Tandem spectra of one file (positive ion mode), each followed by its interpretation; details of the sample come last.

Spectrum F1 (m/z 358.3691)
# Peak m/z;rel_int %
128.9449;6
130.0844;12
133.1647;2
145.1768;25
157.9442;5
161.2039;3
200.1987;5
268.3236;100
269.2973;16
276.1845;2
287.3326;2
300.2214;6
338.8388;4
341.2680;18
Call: Best ion formula, uncertain: C22H48NO2+. RT = 15.4 min

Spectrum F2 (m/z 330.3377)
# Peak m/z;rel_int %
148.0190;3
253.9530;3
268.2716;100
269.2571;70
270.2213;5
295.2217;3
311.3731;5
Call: Composition C20H44NO2+; not identified further. This scan alone may not settle the call. Much of the strong signal is not assigned to this ion. RT = 15.5 min

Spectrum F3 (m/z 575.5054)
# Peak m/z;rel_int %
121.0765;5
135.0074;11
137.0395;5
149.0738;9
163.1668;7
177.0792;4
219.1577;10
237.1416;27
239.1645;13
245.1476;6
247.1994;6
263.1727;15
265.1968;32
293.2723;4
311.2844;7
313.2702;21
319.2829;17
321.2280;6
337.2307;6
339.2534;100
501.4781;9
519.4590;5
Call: Best ion formula, uncertain: C37H67O4+. RT = 15.5 min.
Fragment ions: 339.2534: C20H35O4+ | 265.1968: C20H25+ | 239.1645: C14H23O3+

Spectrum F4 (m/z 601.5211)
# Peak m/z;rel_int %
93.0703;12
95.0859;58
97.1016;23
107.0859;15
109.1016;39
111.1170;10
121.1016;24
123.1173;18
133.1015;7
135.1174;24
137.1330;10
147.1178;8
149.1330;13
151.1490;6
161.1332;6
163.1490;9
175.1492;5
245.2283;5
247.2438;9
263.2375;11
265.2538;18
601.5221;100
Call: Likely formula C39H70O5 ([M+H-H2O]+, ion C39H69O4+). RT = 15.5 min.
Fragment ions: 601.5221: C39H69O4+ (precursor) | 265.2538: C18H33O+ | 263.2375: C18H31O+ | 247.2438: C18H31+ | 175.1492: C13H19+ | 163.1490: C12H19+ | 161.1332: C12H17+ | 151.1490: C11H19+ | 149.1330: C11H17+ | 147.1178: C11H15+ | 137.1330: C10H17+ | 135.1174: C10H15+ | 133.1015: C10H13+ | 123.1173: C9H15+ | 121.1016: C9H13+ | 111.1170: C8H15+ | 109.1016: C8H13+ | 107.0859: C8H11+ | 97.1016: C7H13+ | 95.0859: C7H11+ | 93.0703: C7H9+

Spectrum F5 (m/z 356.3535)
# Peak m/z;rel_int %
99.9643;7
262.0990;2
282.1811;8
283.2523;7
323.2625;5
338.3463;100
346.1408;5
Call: Best ion formula, uncertain: C22H46NO2+. RT = 15.5 min

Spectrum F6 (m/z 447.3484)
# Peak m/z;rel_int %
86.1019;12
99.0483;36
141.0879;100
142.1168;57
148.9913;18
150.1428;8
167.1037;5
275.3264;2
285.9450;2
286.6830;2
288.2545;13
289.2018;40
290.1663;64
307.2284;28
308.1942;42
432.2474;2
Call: Best ion formula, uncertain: C28H47O4+. Much of the strong signal is not assigned to this ion. RT = 15.5 min

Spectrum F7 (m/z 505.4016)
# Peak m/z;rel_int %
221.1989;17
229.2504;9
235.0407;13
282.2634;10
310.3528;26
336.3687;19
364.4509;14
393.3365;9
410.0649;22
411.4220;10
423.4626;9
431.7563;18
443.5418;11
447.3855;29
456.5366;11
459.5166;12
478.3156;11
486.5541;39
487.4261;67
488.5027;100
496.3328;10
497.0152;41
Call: Best ion formula, uncertain: C30H53N2O4+. This scan alone may not settle the call. Much of the strong signal is not assigned to this ion. RT = 15.6 min

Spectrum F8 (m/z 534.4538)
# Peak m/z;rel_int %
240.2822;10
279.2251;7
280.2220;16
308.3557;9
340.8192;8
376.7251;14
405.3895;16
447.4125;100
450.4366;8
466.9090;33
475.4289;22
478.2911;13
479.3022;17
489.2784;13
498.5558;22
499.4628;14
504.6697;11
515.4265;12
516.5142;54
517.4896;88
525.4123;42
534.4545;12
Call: Best ion formula, uncertain: C33H60NO4+. This scan alone may not settle the call. Much of the strong signal is not assigned to this ion. RT = 15.6 min

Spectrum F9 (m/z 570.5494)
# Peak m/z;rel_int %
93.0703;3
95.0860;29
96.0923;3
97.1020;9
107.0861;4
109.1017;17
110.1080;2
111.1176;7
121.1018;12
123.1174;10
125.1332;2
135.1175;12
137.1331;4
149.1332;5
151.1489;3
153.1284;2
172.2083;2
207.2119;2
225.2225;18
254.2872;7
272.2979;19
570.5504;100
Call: Small ions: 153.1284 C10H17O+, 151.1489 C11H19+, 149.1332 C11H17+, 137.1331 C10H17+, 135.1175 C10H15+, 125.1332 C9H17+, 123.1174 C9H15+, 121.1018 C9H13+, 111.1176 C8H15+, 109.1017 C8H13+, 107.0861 C8H11+, 95.0860 C7H11+, 93.0703 C7H9+. Formula: undetermined. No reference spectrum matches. RT = 15.6 min

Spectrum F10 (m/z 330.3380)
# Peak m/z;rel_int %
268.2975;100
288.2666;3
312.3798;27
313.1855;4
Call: Best ion formula, uncertain: C20H44NO2+. RT = 15.6 min

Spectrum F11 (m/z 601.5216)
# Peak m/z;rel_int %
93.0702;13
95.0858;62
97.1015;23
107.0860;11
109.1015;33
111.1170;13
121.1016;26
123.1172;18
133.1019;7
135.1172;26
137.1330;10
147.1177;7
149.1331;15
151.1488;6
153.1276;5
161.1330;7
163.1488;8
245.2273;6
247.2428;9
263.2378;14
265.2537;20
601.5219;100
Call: Likely formula C39H70O5 ([M+H-H2O]+, ion C39H69O4+). RT = 15.6 min.
Fragment ions: 601.5219: C39H69O4+ (precursor) | 265.2537: C18H33O+ | 263.2378: C18H31O+ | 247.2428: C18H31+ | 245.2273: C18H29+ | 163.1488: C12H19+ | 161.1330: C12H17+ | 153.1276: C10H17O+ | 151.1488: C11H19+ | 149.1331: C11H17+ | 147.1177: C11H15+ | 137.1330: C10H17+ | 135.1172: C10H15+ | 133.1019: C10H13+ | 123.1172: C9H15+ | 121.1016: C9H13+ | 111.1170: C8H15+ | 109.1015: C8H13+ | 107.0860: C8H11+ | 97.1015: C7H13+ | 95.0858: C7H11+ | 93.0702: C7H9+

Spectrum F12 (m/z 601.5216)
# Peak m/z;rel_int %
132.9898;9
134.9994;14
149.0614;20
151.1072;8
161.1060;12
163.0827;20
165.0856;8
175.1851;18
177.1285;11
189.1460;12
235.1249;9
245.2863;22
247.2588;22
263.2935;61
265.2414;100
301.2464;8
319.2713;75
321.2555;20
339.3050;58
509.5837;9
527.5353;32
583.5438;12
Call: Best ion formula, uncertain: C39H69O4+. This scan alone may not settle the call. Much of the strong signal is not assigned to this ion. RT = 15.6 min

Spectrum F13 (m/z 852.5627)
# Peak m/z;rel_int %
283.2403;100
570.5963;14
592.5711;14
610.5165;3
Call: Best ion formula, uncertain: C43H83NO13P+. This scan alone may not settle the call. RT = 15.7 min

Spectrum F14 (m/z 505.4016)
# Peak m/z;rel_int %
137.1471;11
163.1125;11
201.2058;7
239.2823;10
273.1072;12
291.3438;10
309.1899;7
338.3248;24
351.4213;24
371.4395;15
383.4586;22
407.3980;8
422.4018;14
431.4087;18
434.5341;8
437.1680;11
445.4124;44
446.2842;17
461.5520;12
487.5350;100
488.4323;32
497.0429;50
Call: Best ion formula, uncertain: C30H53N2O4+. This scan alone may not settle the call. Much of the strong signal is not assigned to this ion. RT = 15.7 min

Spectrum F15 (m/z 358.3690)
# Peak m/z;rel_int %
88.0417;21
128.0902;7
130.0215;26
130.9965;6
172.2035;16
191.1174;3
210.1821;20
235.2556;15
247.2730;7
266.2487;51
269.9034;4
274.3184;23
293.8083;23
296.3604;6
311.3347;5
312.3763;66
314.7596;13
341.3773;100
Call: Best ion formula, uncertain: C22H48NO2+. Much of the strong signal is not assigned to this ion. RT = 15.7 min

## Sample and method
Species: Homo sapiens
MS platform: LTQ Orbitrap Velos
Study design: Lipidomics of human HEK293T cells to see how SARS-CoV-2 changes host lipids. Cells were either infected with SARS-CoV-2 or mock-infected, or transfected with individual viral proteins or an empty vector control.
Treatment: GFP plasmid
Strain: HEK293T
Time: 48 h
Material: cells
Study: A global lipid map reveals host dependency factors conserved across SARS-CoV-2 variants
